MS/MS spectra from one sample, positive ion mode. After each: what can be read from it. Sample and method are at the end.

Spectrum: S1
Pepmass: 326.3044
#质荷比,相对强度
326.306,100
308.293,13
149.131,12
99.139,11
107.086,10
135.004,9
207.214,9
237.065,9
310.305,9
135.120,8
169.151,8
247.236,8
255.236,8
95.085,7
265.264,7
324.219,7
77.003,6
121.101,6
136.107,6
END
Composition C20H40NO2+; not identified further. It comes off at 421 s.

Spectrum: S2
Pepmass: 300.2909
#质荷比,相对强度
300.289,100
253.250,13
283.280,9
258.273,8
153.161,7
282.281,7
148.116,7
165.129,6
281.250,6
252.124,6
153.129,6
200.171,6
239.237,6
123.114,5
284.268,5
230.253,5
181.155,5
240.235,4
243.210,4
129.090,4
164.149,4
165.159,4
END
Composition C18H38NO2+; not identified further. A better scan would help confirm this. It comes off at 407 s.

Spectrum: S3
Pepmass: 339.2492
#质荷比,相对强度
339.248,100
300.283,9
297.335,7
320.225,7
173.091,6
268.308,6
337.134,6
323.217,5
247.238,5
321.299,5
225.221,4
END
Best ion formula, uncertain: C18H36NaO4+. A better scan would help confirm this. It comes off at 423 s.

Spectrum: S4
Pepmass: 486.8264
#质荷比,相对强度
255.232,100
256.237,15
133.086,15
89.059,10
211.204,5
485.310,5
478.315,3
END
Fragments with one fitting formula: 133.086 C6H13O3+, 89.059 C4H9O2+. Formula: undetermined. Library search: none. It comes off at 409 s.

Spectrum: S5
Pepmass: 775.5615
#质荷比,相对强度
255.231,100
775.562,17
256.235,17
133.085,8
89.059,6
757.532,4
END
Best ion formula, uncertain: C39H81O14+. The selected precursor is its M+2 isotope peak. Confidence 0.66. It comes off at 412 s.

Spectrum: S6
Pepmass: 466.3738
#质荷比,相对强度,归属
255.231,100,C16H31O2+
256.234,18,
449.349,10,C24H49O7+ loss of NH3
466.375,3,C24H52NO7+ precursor
END
[M+NH4]+ of C24H48O7; a weak lead is CCCCCCCCCCCCCC(=O)OCCOCCOCCOCCOCCO or something close to it. Confidence 0.67. It comes off at 419 s.
Candidates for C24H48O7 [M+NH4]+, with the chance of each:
  CCCCCCCCCCCCCC(=O)OCCOCCOCCOCCOCCO 67%
  not listed 33%

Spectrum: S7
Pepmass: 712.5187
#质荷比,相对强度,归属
712.522,100,C36H74NO12+ precursor
325.272,74,C20H37O3+
307.262,62,C20H35O2+
326.275,25,
227.199,22,C14H27O2+
89.060,19,C4H9O2+
199.131,17,C11H19O3+
177.110,17,
183.137,16,C11H19O2+
677.484,15,C36H69O11+ loss of H2O + NH3
133.085,15,C6H13O3+
308.261,12,
327.278,8,
309.281,7,
127.111,6,C8H15O+
709.938,6,
245.226,5,C18H29+
415.292,5,
199.167,5,
310.289,5,
710.410,5,
184.138,5,
END
C36H74NO12+; most likely C36H70O12 as [M+NH4]+. No structure assigned. Confidence 0.72. It comes off at 404 s.
Candidates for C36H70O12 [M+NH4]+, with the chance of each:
  CCCCCCC(O)CC=CCCCCCCCC(=O)OCCOCCOCCOCCOCCOCCOCCOCCOCCO (in silico) 16%
  not listed 84%

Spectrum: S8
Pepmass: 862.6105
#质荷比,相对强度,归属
255.231,100,C16H31O2+
862.611,44,C42H88NO16+ precursor
256.234,17,
133.086,8,C6H13O3+
89.059,7,C4H9O2+
177.112,4,
END
Likely CCCCCCCCCCCCCC(=O)OCCOCCOCCOCCOCCOCCOCCOCCOCCOCCOCCOCCOCCOCCO or a close isomer (C42H84O16, [M+NH4]+). Confidence 0.78. It comes off at 413 s.
Candidates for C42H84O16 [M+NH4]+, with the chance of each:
  CCCCCCCCCCCCCC(=O)OCCOCCOCCOCCOCCOCCOCCOCCOCCOCCOCCOCCOCCOCCO 78%
  not listed 22%

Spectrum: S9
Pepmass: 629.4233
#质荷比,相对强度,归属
629.424,100,C34H61O10+ precursor
227.200,21,C14H27O2+
255.232,8,C16H31O2+
228.204,6,
133.084,4,
555.369,3,
627.434,3,
331.171,2,
476.794,2,
626.471,2,
111.079,2,
131.081,2,
259.175,2,
309.284,2,
626.403,2,
105.081,2,
571.830,2,
163.147,2,C12H19+
627.080,2,
381.139,2,
487.293,2,
617.881,2,
END
Best ion formula, uncertain: C34H61O10+. A better scan would help confirm this. Confidence 0.80. It comes off at 406 s.
Candidates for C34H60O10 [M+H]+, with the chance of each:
  CCCCCCCCCCCC(=O)OCCOCCOCCOCCOCCOCCOCCOCCOc1ccccc1 10%
  not listed 90%

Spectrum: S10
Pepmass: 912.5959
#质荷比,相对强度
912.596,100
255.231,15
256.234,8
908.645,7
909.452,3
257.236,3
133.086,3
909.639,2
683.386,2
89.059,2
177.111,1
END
Fragments with one fitting formula: 133.086 C6H13O3+, 89.059 C4H9O2+. Possible markers: 133.086 (polyethylene glycol unit). Formula: undetermined. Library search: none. It comes off at 410 s.

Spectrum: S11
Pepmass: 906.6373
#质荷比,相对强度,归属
255.231,100,C16H31O2+
906.637,60,C44H92NO17+ precursor
256.235,15,
89.060,8,C4H9O2+
133.085,6,C6H13O3+
END
Likely CCCCCCCCCCCCCC(=O)OCCOCCOCCOCCOCCOCCOCCOCCOCCOCCOCCOCCOCCOCCOCCO or a close isomer (C44H88O17, [M+NH4]+). Likely class: Fatty Acyls. Confidence 0.78. It comes off at 409 s.
Candidates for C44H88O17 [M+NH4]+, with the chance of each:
  CCCCCCCCCCCCCC(=O)OCCOCCOCCOCCOCCOCCOCCOCCOCCOCCOCCOCCOCCOCCOCCO 78%
  not listed 22%

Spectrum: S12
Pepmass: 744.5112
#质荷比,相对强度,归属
227.200,100,C14H27O2+
744.510,67,C36H74NO14+ precursor
87.043,21,C4H7O2+
228.203,12,
89.060,8,C4H9O2+
742.468,4,
741.450,4,
131.087,4,
326.282,4,
307.259,3,
740.446,3,
385.305,3,
173.132,3,
311.274,3,
229.204,3,
END
[M+NH4]+ of C36H70O14; a weak lead is CCCCCCCCCCCC(=O)OCCOCCOCCOCCOCCOCCOCCOCCOCCOCCOCCOC(C)=O or something close to it. Confidence 0.67. It comes off at 405 s.
Candidates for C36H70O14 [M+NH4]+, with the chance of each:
  CCCCCCCCCCCC(=O)OCCOCCOCCOCCOCCOCCOCCOCCOCCOCCOCCOC(C)=O 67%
  not listed 33%

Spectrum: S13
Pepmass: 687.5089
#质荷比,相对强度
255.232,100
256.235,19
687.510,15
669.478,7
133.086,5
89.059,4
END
C35H73O12+; most likely C35H72O12 as [M+H]+. No structure assigned. The selected precursor is its M+2 isotope peak. Confidence 0.77. It comes off at 414 s.

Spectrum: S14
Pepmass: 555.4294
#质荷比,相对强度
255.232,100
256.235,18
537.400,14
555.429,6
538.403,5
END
Best ion formula, uncertain: C29H61O9+. The selected precursor is its M+2 isotope peak. Confidence 0.72. It comes off at 418 s.

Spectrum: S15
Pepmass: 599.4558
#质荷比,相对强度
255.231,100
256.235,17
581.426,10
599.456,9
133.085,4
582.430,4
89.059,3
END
Best ion formula, uncertain: C31H65O10+. The selected precursor is its M+2 isotope peak. Confidence 0.53. It comes off at 416 s.

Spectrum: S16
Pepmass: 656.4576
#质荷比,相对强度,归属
227.200,100,C14H27O2+
656.458,60,C32H66NO12+ precursor
87.044,22,C4H7O2+
228.204,12,
133.085,10,C6H13O3+
89.058,8,
255.232,4,C16H31O2+
229.211,4,
177.114,3,
END
[M+NH4]+ of C32H62O12; a weak lead is CCCCCCCCCCCC(=O)OCCOCCOCCOCCOCCOCCOCCOCCOCCOC(C)=O or something close to it. Confidence 0.68. It comes off at 408 s.
Candidates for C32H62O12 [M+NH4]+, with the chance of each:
  CCCCCCCCCCCC(=O)OCCOCCOCCOCCOCCOCCOCCOCCOCCOC(C)=O 68%
  not listed 32%

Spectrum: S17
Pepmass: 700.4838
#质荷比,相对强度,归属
700.484,100,C34H70NO13+ precursor
227.199,95,C14H27O2+
87.043,15,C4H7O2+
228.206,13,
89.059,8,C4H9O2+
697.385,7,
698.379,6,
697.438,4,
271.225,4,C16H31O3+
133.084,4,
221.138,3,
255.231,3,
698.450,3,
END
[M+NH4]+ of C34H66O13; a weak lead is CCCCCCCCCCCC(=O)OCCOCCOCCOCCOCCOCCOCCOCCOCCOCCOC(C)=O or something close to it. A better scan would help confirm this. Confidence 0.66. It comes off at 406 s.
Candidates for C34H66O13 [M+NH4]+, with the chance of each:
  CCCCCCCCCCCC(=O)OCCOCCOCCOCCOCCOCCOCCOCCOCCOCCOC(C)=O 66%
  CCCCCCCCCCCC(=O)OCCOCCOCCOCCOCCOCCOCCOCCOCCOCCC(=O)OC 3%
  not listed 31%

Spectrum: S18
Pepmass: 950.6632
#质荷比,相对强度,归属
255.231,100,C16H31O2+
950.662,66,C46H96NO18+ precursor
256.234,18,
133.086,11,C6H13O3+
89.059,8,C4H9O2+
177.110,5,
END
Likely CCCCCCCCCCCCCC(=O)OCCOCCOCCOCCOCCOCCOCCOCCOCCOCCOCCOCCOCCOCCOCCOCCO or a close isomer (C46H92O18, [M+NH4]+). Likely class: Fatty Acyls. Confidence 0.74. It comes off at 408 s.
Candidates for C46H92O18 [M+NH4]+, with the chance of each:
  CCCCCCCCCCCCCC(=O)OCCOCCOCCOCCOCCOCCOCCOCCOCCOCCOCCOCCOCCOCCOCCOCCO 74%
  not listed 26%

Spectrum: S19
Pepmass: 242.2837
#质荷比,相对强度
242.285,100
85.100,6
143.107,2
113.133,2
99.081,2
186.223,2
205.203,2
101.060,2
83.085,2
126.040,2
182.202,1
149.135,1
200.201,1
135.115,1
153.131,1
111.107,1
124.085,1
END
Composition C16H36N+; not identified further. It comes off at 421 s.

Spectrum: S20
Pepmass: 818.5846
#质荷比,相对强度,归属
255.231,100,C16H31O2+
818.584,82,C40H84NO15+ precursor
256.235,16,
133.085,7,C6H13O3+
801.558,6,C40H81O15+ loss of NH3
89.059,6,C4H9O2+
177.112,3,
END
Likely CCCCCCCCCCCCCC(=O)OCCOCCOCCOCCOCCOCCOCCOCCOCCOCCOCCOCCOCCO or a close isomer (C40H80O15, [M+NH4]+). Confidence 0.78. It comes off at 412 s.
Candidates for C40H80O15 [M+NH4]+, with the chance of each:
  CCCCCCCCCCCCCC(=O)OCCOCCOCCOCCOCCOCCOCCOCCOCCOCCOCCOCCOCCO 78%
  not listed 22%

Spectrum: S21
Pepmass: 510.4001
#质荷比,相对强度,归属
255.232,100,C16H31O2+
256.235,18,
493.374,11,C26H53O8+ loss of NH3
510.401,9,C26H56NO8+ precursor
494.376,4,
END
[M+NH4]+ of C26H52O8; a weak lead is CCCCCCCCCCCCCC(=O)OCCOCCOCCOCCOCCOCCO or something close to it. Likely class: Fatty Acyls. Confidence 0.60. It comes off at 418 s.
Candidates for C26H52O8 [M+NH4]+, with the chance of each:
  CCCCCCCCCCCCCC(=O)OCCOCCOCCOCCOCCOCCO 60%
  not listed 40%

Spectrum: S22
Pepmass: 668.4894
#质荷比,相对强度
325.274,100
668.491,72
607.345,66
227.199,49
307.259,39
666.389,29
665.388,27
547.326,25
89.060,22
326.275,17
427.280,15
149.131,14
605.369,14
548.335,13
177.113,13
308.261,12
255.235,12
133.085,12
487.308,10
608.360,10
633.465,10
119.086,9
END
Fragments with one fitting formula: 149.131 C11H17+, 119.086 C9H11+, 89.060 C4H9O2+. Possible markers: 89.060 (polyethylene glycol unit). Formula: undetermined. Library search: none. It comes off at 404 s.

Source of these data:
Organism: Homo sapiens
Acquired on: maXis impact HD
Study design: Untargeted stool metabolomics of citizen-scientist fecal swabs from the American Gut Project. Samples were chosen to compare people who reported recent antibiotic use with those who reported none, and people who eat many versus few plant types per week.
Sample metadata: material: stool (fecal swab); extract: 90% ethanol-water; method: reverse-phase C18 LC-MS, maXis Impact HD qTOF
Dataset: American Gut Phase 1 - Metabolomics
MassIVE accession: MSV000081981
